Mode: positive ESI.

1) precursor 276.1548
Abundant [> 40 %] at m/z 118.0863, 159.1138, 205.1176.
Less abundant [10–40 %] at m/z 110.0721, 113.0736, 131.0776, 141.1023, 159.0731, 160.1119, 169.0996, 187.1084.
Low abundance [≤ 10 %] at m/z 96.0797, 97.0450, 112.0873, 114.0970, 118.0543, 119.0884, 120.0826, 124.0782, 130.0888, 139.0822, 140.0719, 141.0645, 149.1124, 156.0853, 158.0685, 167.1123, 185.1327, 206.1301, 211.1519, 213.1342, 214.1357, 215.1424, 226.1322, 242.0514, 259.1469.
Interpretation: Likely formula C11H21N3O5 ([M+H]+, ion C11H22N3O5+). Estimated probability 0.82. RT 0.4 min.
Peak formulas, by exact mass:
205.1176 C8H17N2O4+ (loss of C3H5NO)
187.1084 C8H15N2O3+ (loss of C3H7NO2)
159.1138 C7H15N2O2+
141.1023 C7H13N2O+
141.0645 C6H9N2O2+
118.0863 C5H12NO2+
112.0873 C5H10N3+
110.0721 C5H8N3+
96.0797 C6H10N+
Ranked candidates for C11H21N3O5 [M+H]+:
15% Ala-Ser-Val, CC(N)C(=O)NC(CO)C(=O)NC(C(=O)O)C(C)C
85% other

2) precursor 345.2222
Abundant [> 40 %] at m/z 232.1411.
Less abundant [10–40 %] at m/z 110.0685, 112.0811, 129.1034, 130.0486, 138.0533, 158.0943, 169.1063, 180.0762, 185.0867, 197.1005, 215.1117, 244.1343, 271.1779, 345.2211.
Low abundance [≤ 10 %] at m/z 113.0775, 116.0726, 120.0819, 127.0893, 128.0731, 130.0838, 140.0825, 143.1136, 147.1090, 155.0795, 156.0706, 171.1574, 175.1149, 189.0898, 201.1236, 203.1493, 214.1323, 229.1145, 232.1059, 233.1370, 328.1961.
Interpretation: [M+H]+ of C14H28N6O4; a weak lead is Ile-Gly-Arg, CCC(C)C(N)C(=O)NCC(=O)NC(CCCN=C(N)N)C(=O)O or something close to it. Estimated probability 0.50. RT 0.4 min.
Peak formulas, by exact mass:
345.2211 C14H29N6O4+ precursor
328.1961 C14H26N5O4+ (loss of NH3)
232.1411 C8H18N5O3+
214.1323 C13H16N3+
203.1493 C8H19N4O2+
201.1236 C9H17N2O3+
180.0762 C8H10N3O2+
140.0825 C6H10N3O+
129.1034 C6H13N2O+
120.0819 C8H10N+
Ranked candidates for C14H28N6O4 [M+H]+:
34% Ile-Gly-Arg, CCC(C)C(N)C(=O)NCC(=O)NC(CCCN=C(N)N)C(=O)O
7% Ile-Arg-Gly, CCC(C)C(N)C(=O)NC(CCCN=C(N)N)C(=O)NCC(=O)O
6% Gly-Ile-Arg, CCC(C)C(NC(=O)CN)C(=O)NC(CCCN=C(N)N)C(=O)O
5% leucylglycylarginine, CC(C)CC(N)C(=O)NCC(=O)NC(CCCN=C(N)N)C(=O)O
4% Gly-Arg-Leu, CC(C)CC(NC(=O)C(CCCN=C(N)N)NC(=O)CN)C(=O)O
44% other

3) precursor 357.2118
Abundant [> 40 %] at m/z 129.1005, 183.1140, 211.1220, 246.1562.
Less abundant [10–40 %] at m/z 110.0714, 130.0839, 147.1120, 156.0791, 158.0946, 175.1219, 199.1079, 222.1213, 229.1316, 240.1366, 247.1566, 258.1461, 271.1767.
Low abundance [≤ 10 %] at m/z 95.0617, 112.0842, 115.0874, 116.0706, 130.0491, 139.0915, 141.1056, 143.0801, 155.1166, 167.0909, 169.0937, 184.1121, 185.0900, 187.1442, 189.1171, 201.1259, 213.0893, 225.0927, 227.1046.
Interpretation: Ion formula probably C16H29N4O5+. This spectrum alone may not be enough to confirm it. Estimated probability 0.82. RT 0.5 min.
Peak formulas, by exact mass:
271.1767 C12H23N4O3+ (loss of C4H6O2)
229.1316 C14H17N2O+
213.0893 C14H13O2+
211.1220 C14H15N2+
201.1259 C14H17O+
199.1079 C9H15N2O3+
187.1442 C9H19N2O2+
184.1121 C13H14N+
183.1140 C9H15N2O2+
175.1219 C11H15N2+
167.0909 C6H15O5+
155.1166 C8H15N2O+
147.1120 C6H15N2O2+
143.0801 C6H11N2O2+
130.0491 C5H8NO3+
116.0706 C5H10NO2+
115.0874 C5H11N2O+
110.0714 C5H8N3+
Ranked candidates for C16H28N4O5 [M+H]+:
17% CCC(C)C(NC(=O)C1CCCN1C(=O)CNC(=O)C(C)N)C(=O)O
83% other

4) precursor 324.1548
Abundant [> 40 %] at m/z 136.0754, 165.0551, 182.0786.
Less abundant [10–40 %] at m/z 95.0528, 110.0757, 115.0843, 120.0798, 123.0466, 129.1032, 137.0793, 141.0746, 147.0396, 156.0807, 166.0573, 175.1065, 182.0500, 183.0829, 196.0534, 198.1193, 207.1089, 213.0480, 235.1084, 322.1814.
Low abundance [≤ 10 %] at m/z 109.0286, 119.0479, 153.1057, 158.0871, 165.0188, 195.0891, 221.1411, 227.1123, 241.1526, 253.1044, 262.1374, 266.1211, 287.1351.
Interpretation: Likely formula C15H21N3O5 ([M+H]+, ion C15H22N3O5+). Estimated probability 0.79. RT 0.7 min.
Peak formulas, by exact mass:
241.1526 C12H21N2O3+ (loss of C3HNO2)
235.1084 C12H15N2O3+ (loss of C3H7NO2)
175.1065 C7H15N2O3+
165.0551 C9H9O3+
165.0188 C8H5O4+
156.0807 C11H10N+
147.0396 C4H7N2O4+
136.0754 C8H10NO+
129.1032 C6H13N2O+
120.0798 C8H10N+
109.0286 C6H5O2+
Ranked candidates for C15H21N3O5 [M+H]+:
20% Ala-Ala-Tyr, CC(N)C(=O)NC(C)C(=O)NC(Cc1ccc(O)cc1)C(=O)O
4% Ala-Tyr-Ala, CC(N)C(=O)NC(Cc1ccc(O)cc1)C(=O)NC(C)C(=O)O
76% other

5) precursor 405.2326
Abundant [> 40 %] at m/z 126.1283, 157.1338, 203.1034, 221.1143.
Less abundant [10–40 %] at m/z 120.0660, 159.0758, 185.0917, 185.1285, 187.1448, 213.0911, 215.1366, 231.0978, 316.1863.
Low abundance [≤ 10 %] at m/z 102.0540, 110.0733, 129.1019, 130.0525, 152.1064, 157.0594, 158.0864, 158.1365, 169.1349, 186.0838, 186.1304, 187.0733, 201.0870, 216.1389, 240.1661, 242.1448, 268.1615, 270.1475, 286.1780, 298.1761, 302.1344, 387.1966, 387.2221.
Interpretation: Likely formula C17H32N4O7 ([M+H]+, ion C17H33N4O7+). Class: Polypeptides. Estimated probability 0.84. RT 0.8 min.
Peak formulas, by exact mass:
387.2221 C17H31N4O6+ (loss of H2O)
316.1863 C14H26N3O5+ (loss of C3H7NO2)
302.1344 C12H20N3O6+
298.1761 C14H24N3O4+
231.0978 C9H15N2O5+
221.1143 C8H17N2O5+
213.0911 C14H13O2+
203.1034 C8H15N2O4+
201.0870 C8H13N2O4+
187.1448 C9H19N2O2+
185.1285 C9H17N2O2+
185.0917 C8H13N2O3+
159.0758 C6H11N2O3+
157.1338 C8H17N2O+
152.1064 C9H14NO+
129.1019 C6H13N2O+
126.1283 C8H16N+
120.0660 C4H10NO3+
102.0540 C4H8NO2+
Ranked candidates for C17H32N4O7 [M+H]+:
27% calteridol, CC(O)CN1CCN(CC(=O)O)CCN(CC(=O)O)CCN(CC(=O)O)CC1
4% CCC(C)C(NC(=O)C(C)N)C(=O)NC(C(=O)NC(C(=O)O)C(C)O)C(C)O (in silico)
4% CC(C)CC(NC(=O)C(C)N)C(=O)NC(C(=O)NC(C(=O)O)C(C)O)C(C)O (in silico)
65% other

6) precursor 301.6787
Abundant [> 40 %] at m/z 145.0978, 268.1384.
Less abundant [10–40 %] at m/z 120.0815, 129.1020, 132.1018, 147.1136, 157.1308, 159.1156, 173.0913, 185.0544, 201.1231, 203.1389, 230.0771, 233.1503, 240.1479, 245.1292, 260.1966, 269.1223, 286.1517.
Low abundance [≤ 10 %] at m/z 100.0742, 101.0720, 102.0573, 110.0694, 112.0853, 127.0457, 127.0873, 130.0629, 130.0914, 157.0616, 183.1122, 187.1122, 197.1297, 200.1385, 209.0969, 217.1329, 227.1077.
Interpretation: By mass alone: 101.0720 C4H9N2O+. No confident formula. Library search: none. RT 0.8 min.

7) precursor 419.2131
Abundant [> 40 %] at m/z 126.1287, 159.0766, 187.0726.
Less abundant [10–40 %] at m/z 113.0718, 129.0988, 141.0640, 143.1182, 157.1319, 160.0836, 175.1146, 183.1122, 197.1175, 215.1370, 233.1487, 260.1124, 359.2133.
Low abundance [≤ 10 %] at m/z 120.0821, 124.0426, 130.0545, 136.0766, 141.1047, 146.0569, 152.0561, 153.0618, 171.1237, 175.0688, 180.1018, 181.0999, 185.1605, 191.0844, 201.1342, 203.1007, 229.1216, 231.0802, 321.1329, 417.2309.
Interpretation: By mass alone: 136.0766 C8H10NO+, 126.1287 C8H16N+, 113.0718 C5H9N2O+. No confident formula. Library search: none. RT 0.8 min.

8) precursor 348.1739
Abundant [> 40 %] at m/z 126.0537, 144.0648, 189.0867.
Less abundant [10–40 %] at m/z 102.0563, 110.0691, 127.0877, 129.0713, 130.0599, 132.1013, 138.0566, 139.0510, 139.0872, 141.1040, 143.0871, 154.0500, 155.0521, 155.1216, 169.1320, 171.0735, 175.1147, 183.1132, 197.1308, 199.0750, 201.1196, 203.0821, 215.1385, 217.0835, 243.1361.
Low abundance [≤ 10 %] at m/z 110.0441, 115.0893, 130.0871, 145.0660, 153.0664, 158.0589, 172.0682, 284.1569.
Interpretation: Likely formula C14H25N3O7 ([M+H]+, ion C14H26N3O7+). A better scan would help confirm this. Estimated probability 0.86. RT 0.9 min.
Peak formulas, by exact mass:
217.0835 C8H13N2O5+
215.1385 C10H19N2O3+
203.0821 C11H11N2O2+
199.0750 C13H11O2+
189.0867 C7H13N2O4+
183.1132 C9H15N2O2+
169.1320 C9H17N2O+
158.0589 C10H8NO+
154.0500 C7H8NO3+
153.0664 C7H9N2O2+
144.0648 C6H10NO3+
139.0872 C7H11N2O+
139.0510 C6H7N2O2+
132.1013 C6H14NO2+
130.0871 C6H12NO2+
130.0599 C4H8N3O2+
127.0877 C6H11N2O+
126.0537 C6H8NO2+
110.0441 C2H8NO4+
Ranked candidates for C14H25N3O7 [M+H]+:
10% Ser-Glu-Leu, CC(C)CC(NC(=O)C(CCC(=O)O)NC(=O)C(N)CO)C(=O)O
8% Ser-Glu-Ile, CCC(C)C(NC(=O)C(CCC(=O)O)NC(=O)C(N)CO)C(=O)O
82% other

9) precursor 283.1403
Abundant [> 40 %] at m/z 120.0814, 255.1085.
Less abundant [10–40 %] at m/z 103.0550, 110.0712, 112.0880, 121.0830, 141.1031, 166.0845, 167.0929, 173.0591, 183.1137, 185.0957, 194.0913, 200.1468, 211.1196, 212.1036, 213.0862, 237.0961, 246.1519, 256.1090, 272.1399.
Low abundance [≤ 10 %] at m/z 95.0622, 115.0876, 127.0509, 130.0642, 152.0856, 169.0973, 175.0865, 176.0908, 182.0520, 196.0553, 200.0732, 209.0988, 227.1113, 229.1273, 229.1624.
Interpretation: Precursor loses C2H4 to 255.1085. By mass alone: 141.1031 C7H13N2O+, 120.0814 C8H10N+, 115.0876 C5H11N2O+, 103.0550 C8H7+. Commonly read as 120.0814 (phenylalanine immonium), though other structures fit. No confident formula. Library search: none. RT 0.9 min.

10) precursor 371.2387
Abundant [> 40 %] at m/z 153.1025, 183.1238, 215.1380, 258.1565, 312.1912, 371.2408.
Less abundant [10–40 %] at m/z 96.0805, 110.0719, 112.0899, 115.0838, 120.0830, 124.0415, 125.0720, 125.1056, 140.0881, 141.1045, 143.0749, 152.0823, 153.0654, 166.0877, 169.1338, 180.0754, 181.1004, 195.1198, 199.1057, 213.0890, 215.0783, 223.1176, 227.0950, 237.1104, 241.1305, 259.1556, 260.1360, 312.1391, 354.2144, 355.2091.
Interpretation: Precursor loses NH3 to 354.2144. By mass alone: 125.0720 C6H9N2O+, 96.0805 C6H10N+. Ranked ion formulas (unconfirmed): C16H31N6O4+ (78% of fragment height). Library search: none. RT 1.0 min.

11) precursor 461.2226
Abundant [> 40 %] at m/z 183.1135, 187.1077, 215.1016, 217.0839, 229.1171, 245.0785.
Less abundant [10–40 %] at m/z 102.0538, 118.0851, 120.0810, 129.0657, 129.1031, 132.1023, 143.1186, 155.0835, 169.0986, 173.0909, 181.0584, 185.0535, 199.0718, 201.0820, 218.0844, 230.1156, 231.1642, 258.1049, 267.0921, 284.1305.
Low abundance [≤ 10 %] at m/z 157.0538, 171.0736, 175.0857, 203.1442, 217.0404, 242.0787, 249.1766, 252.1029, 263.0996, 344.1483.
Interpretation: By mass alone: 143.1186 C7H15N2O+, 129.1031 C6H13N2O+, 120.0810 C8H10N+, 118.0851 C5H12NO2+, 102.0538 C4H8NO2+. No confident formula. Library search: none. RT 1.0 min.

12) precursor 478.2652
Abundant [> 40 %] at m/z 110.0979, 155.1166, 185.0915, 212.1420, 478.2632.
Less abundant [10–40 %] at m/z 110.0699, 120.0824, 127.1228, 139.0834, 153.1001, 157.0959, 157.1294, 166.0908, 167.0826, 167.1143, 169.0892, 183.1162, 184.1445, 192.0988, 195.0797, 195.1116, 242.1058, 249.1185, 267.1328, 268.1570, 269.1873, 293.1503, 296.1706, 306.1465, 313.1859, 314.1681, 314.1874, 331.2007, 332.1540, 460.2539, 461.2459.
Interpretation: Ion formula probably C23H36N5O6+. Estimated probability 0.52. RT 1.0 min.
Peak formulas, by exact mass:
478.2632 C23H36N5O6+ precursor
460.2539 C23H34N5O5+ (loss of H2O)
332.1540 C12H22N5O6+
331.2007 C19H27N2O3+
314.1681 C14H24N3O5+
313.1859 C14H25N4O4+
296.1706 C13H22N5O3+
293.1503 C15H21N2O4+
269.1873 C14H25N2O3+
267.1328 C13H19N2O4+
249.1185 C8H17N4O5+
212.1420 C15H18N+
195.1116 C10H15N2O2+
195.0797 C14H11O+
185.0915 C8H13N2O3+
184.1445 C9H18N3O+
183.1162 C14H15+
167.1143 C4H15N4O3+
167.0826 C8H11N2O2+
127.1228 C7H15N2+
110.0699 C5H8N3+

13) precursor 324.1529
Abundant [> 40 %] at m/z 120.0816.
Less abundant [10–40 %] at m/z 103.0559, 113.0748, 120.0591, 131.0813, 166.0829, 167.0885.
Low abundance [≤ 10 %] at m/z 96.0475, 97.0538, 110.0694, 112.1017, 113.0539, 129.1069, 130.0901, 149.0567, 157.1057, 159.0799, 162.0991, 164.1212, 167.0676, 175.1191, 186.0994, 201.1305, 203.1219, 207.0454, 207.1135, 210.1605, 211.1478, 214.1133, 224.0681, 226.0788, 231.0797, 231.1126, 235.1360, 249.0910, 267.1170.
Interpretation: [M+H]+ of C15H21N3O5; a weak lead is Gly-Thr-Phe, CC(O)C(NC(=O)CN)C(=O)NC(Cc1ccccc1)C(=O)O or something close to it. A better scan would help confirm this. Estimated probability 0.67. RT 1.1 min.
Peak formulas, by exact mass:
231.1126 C13H15N2O2+ (loss of C2H7NO3)
210.1605 C11H20N3O+
207.1135 C11H15N2O2+
166.0829 C4H12N3O4+
159.0799 C11H11O+
149.0567 C4H9N2O4+
131.0813 C5H11N2O2+
120.0816 C8H10N+
Ranked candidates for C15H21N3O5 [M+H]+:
67% Gly-Thr-Phe, CC(O)C(NC(=O)CN)C(=O)NC(Cc1ccccc1)C(=O)O
33% other

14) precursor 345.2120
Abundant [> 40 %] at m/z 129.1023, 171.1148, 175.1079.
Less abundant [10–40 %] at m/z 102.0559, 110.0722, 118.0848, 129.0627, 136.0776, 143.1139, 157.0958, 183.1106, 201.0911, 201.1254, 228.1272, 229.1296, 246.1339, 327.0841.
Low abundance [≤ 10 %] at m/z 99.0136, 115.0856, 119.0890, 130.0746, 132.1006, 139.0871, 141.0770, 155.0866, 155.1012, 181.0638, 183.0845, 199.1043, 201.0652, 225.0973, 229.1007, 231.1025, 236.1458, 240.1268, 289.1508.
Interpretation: By mass alone: 155.0866 C12H11+, 118.0848 C5H12NO2+, 115.0856 C5H11N2O+, 102.0559 C4H8NO2+. No confident formula. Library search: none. RT 1.1 min.

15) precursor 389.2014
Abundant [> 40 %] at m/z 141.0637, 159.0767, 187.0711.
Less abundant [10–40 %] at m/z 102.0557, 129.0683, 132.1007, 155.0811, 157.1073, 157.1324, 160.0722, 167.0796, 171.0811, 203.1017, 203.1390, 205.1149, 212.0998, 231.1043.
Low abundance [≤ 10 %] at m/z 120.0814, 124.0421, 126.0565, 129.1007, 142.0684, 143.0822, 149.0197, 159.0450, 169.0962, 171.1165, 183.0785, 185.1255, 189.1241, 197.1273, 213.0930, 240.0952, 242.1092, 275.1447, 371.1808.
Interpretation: Ion formula probably C16H29N4O7+. Estimated probability 0.52. RT 1.2 min.
Peak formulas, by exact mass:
203.1390 C9H19N2O3+
203.1017 C8H15N2O4+
197.1273 C10H17N2O2+
189.1241 C8H17N2O3+
187.0711 C7H11N2O4+
171.1165 C13H15+
171.0811 C12H11O+
169.0962 C8H13N2O2+
160.0722 C5H10N3O3+
159.0767 C6H11N2O3+
159.0450 C10H7O2+
157.1324 C8H17N2O+
157.1073 C6H13N4O+
155.0811 C7H11N2O2+
149.0197 C3H5N2O5+
143.0822 C6H11N2O2+
120.0814 C8H10N+
102.0557 C4H8NO2+

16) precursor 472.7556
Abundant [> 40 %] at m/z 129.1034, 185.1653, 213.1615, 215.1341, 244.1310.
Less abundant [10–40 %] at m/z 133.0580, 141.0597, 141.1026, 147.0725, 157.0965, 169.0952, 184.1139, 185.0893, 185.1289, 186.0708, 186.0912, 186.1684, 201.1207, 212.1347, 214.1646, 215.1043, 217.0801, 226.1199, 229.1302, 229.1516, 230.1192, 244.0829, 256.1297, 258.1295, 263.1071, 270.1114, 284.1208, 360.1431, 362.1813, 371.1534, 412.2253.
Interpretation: By mass alone: 129.1034 C6H13N2O+. No confident formula. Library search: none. RT 1.3 min.

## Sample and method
Source given for the study: animalia
Instrument: maXis
Preparation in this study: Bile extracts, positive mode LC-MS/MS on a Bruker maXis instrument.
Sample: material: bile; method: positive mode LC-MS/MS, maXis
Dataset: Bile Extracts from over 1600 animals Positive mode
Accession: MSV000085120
